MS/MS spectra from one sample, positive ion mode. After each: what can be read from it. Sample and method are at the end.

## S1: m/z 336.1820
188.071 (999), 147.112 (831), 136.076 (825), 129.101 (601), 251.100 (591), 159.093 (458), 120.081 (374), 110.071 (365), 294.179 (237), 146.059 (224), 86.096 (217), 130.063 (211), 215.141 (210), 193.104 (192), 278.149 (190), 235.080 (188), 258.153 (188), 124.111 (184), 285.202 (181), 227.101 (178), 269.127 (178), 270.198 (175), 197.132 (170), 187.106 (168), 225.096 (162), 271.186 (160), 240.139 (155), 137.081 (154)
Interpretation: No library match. No formula scored well. Small ions: 136.076 C8H10NO+, 124.111 C8H14N+, 120.081 C8H10N+, 110.071 C5H8N3+, 86.096 C5H12N+. Elutes at 3.0 min.

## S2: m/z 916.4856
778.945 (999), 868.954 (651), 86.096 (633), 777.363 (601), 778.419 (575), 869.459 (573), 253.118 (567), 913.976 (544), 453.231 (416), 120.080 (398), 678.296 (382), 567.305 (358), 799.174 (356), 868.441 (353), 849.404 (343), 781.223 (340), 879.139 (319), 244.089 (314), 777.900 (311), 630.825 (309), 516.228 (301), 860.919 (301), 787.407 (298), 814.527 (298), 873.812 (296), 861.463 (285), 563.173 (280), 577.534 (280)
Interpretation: Ion formula probably C42H66N11O12+. Elutes at 5.5 min.

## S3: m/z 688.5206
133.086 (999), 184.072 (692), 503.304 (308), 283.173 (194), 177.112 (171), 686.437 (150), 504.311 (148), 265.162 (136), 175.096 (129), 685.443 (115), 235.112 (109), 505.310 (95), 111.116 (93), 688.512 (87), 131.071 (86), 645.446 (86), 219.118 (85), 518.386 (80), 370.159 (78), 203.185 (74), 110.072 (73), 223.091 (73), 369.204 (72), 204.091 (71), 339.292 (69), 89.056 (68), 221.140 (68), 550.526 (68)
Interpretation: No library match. No formula scored well. Small ions: 133.086 C6H13O3+, 111.116 C8H15+. Elutes at 7.4 min.

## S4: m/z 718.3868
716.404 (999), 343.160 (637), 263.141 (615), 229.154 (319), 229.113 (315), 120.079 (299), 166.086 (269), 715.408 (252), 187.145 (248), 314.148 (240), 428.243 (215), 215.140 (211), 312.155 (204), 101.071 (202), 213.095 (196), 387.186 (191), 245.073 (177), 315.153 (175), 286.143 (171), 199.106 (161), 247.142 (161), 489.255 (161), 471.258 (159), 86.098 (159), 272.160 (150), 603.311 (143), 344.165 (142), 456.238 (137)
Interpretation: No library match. No formula scored well. Small ions: 101.071 C4H9N2O+. Elutes at 3.8 min.

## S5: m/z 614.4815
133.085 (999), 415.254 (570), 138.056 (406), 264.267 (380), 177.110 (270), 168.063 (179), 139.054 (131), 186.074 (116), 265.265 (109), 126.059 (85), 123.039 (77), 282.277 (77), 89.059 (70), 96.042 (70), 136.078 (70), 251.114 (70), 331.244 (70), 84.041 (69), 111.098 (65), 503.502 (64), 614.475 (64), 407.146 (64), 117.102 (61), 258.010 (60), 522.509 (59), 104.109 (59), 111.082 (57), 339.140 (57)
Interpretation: Ion formula probably C31H68NO10+. Likely class: Organooxygen compounds. (p = 0.64). Elutes at 7.8 min.
Structure candidates for C31H64O10 [M+NH4]+, most likely first: 0.15 CCCCCCCCCCCCCOCCOCCOCCOCCOCCOCCOCCOCCOCCO; 0.03 CC(C)CCCCCCCCCCOCCOCCOCCOCCOCCOCCOCCOCCOCCO; 0.82 not listed
Peak assignments: 89.059 C4H9O2+; 133.085 C6H13O3+; 139.054 C11H7+; 282.277 C18H36NO+; 415.254 C18H39O10+ (C13H29N lost)

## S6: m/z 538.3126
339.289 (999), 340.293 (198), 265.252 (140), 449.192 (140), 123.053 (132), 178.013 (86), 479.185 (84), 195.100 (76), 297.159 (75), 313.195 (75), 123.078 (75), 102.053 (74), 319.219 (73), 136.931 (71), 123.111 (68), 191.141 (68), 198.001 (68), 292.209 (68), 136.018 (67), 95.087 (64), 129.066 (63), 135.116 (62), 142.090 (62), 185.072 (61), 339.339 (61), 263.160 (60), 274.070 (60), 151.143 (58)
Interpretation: Likely formula C25H48NO9P ([M+H]+, ion C25H49NO9P+). Likely class: Glycerophospholipids. (p = 0.75). Elutes at 6.7 min.
Structure candidates for C25H48NO9P [M+H]+, most likely first: 0.22 CCCCCCCCC=CCCCCCCCC(=O)OCC(O)COP(=O)(O)OCC(N)C(=O)OC; 0.21 CCCCCCCCC=CCCCCCCCC(=O)OCC(O)COP(=O)(O)OC(C)C(N)C(=O)O; 0.07 CCCCCCCCC=CCCCCCCCC(=O)OCC(COC)OP(=O)(O)OCC(N)C(=O)O; 0.50 not listed
Peak assignments: 135.116 C10H15+; 195.100 C11H15O3+; 265.252 C18H33O+; 339.289 C21H39O3+ (C4H10NO6P lost)

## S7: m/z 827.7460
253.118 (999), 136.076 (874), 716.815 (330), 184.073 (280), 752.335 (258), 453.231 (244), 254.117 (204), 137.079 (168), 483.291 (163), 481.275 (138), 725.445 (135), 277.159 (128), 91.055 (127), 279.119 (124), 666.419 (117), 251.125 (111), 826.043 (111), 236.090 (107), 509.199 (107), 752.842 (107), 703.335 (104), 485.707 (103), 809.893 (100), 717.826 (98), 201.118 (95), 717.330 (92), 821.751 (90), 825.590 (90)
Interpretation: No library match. No formula scored well. Small ions: 136.076 C8H10NO+, 91.055 C7H7+. Elutes at 5.8 min.

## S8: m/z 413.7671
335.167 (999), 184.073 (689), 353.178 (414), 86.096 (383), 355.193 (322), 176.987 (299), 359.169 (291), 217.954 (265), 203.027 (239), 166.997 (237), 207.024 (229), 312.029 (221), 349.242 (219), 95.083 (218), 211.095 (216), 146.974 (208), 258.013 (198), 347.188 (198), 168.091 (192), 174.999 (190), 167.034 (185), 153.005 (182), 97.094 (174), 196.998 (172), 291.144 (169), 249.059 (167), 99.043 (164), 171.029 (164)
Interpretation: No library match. No formula scored well. Small ions: 171.029 C7H7O5+, 86.096 C5H12N+. Elutes at 13.3 min.

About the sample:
Sample origin: Homo sapiens
Acquired on: maXis
Preparation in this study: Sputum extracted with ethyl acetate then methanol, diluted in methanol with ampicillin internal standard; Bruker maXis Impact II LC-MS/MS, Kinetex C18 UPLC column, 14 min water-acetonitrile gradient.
This injection: material: sputum; method: Bruker maXis Impact II, C18 reversed-phase LC-MS/MS; extract: ethyl acetate and methanol; clinical group: cystic fibrosis
Study: Longitudinal CF Sputum Samples
